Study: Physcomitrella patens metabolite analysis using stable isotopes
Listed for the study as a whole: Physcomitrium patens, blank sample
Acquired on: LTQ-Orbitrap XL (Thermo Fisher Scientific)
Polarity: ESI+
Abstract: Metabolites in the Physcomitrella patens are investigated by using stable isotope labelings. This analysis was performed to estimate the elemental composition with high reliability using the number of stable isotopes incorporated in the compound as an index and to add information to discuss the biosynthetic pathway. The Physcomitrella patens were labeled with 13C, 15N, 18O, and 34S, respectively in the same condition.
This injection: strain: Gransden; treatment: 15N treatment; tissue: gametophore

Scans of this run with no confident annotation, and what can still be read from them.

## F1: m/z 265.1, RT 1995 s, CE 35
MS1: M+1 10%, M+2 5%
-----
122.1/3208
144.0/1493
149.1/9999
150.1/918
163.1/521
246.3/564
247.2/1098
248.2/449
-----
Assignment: Tentative composition C12H17N4OS+. The call may need more than this one scan.

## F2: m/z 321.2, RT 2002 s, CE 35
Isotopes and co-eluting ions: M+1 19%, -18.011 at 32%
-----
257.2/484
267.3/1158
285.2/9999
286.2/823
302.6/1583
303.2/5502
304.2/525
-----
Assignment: Tentative composition C20H33O3+. This scan alone may not settle the call.

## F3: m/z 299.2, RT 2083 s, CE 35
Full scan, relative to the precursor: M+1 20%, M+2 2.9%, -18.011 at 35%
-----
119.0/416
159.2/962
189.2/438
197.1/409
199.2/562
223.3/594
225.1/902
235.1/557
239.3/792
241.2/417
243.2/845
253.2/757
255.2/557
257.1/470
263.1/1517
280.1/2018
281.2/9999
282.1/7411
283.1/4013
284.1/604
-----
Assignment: Tentative composition C20H27O2+. The call may need more than this one scan.

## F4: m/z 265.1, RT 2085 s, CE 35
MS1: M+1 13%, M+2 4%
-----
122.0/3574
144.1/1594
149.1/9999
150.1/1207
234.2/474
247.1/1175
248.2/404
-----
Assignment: [M]+ of C12H17N4OS; best candidate, uncertain: Thiamine, Cc1ncc(C[n+]2csc(CCO)c2C)c(N)n1. The call may need more than this one scan.
Ranked candidates for C12H17N4OS [M]+: Thiamine, Cc1ncc(C[n+]2csc(CCO)c2C)c(N)n1 (57%); none of these (43%)

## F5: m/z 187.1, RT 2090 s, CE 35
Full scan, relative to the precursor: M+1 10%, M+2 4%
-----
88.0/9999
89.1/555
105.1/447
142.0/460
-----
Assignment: Tentative composition C9H19N2S+. The call may need more than this one scan.

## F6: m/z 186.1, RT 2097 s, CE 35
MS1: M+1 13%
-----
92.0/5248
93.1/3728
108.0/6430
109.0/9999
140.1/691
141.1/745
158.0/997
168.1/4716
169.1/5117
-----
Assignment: Tentative composition C12H12NO+. The call may need more than this one scan.

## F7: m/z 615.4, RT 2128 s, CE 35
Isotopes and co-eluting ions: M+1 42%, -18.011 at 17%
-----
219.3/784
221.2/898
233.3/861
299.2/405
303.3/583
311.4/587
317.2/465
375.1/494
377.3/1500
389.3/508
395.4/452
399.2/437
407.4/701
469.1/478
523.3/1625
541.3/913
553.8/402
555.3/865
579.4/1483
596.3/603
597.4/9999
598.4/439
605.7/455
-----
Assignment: Tentative composition C40H55O5+. The call may need more than this one scan.

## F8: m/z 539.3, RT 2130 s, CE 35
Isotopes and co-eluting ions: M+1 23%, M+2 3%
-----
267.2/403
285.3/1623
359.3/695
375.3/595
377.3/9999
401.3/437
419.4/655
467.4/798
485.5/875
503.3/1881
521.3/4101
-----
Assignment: Tentative composition C29H47O9+. The call may need more than this one scan.

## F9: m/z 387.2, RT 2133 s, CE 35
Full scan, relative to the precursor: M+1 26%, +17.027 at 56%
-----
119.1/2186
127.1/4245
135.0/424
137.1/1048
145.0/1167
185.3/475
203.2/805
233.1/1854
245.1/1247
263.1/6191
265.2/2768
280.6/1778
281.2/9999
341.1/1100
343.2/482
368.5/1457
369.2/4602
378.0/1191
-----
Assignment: Tentative composition C22H27O6+. The call may need more than this one scan.

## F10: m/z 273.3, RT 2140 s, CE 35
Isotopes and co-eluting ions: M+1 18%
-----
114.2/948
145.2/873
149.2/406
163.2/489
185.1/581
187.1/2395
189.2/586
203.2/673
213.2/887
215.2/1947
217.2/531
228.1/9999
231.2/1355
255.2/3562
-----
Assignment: Tentative composition C15H33N2O2+. The call may need more than this one scan.

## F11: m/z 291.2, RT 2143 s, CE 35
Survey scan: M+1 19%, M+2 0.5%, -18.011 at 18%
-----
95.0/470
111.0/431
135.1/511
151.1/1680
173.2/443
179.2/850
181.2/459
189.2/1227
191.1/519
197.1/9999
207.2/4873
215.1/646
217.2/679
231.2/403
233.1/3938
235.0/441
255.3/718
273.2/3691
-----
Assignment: Tentative composition C18H27O3+. The call may need more than this one scan.

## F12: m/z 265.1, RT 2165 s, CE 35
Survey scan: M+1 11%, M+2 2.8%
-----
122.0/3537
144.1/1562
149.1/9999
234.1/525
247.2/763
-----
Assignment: Tentative composition C12H17N4OS+. The call may need more than this one scan.

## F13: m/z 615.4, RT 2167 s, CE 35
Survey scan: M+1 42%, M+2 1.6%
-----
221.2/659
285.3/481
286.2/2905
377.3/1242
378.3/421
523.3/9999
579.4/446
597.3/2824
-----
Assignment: Tentative composition C40H55O5+. The call may need more than this one scan.

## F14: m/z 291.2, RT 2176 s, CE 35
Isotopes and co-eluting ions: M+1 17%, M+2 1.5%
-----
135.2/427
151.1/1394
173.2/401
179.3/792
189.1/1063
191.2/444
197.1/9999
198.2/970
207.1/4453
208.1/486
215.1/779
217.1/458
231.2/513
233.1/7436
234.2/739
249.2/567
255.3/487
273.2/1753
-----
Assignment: Tentative composition C18H27O3+. The call may need more than this one scan.

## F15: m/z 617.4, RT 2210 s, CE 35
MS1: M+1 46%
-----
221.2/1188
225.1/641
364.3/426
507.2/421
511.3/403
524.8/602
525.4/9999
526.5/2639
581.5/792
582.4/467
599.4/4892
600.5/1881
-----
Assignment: Tentative composition C40H57O5+. The call may need more than this one scan.

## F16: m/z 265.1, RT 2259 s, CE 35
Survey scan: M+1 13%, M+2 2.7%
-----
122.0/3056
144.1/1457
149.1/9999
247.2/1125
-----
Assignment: [M]+ of C12H17N4OS; best candidate, uncertain: Thiamine, Cc1ncc(C[n+]2csc(CCO)c2C)c(N)n1. The call may need more than this one scan.
Ranked candidates for C12H17N4OS [M]+: Thiamine, Cc1ncc(C[n+]2csc(CCO)c2C)c(N)n1 (53%); none of these (47%)

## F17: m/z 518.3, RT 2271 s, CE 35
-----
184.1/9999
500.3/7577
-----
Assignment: The ion is C26H49NO7P+. This scan alone may not settle the call.

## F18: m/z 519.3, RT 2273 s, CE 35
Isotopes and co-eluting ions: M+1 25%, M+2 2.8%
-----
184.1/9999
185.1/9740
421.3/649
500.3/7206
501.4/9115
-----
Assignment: The ion is C26H49NO7P+. The selected precursor is its M+1 isotope peak.

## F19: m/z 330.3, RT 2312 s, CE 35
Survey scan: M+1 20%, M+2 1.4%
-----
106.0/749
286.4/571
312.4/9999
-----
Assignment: Tentative composition C20H44NO2+. The call may need more than this one scan.
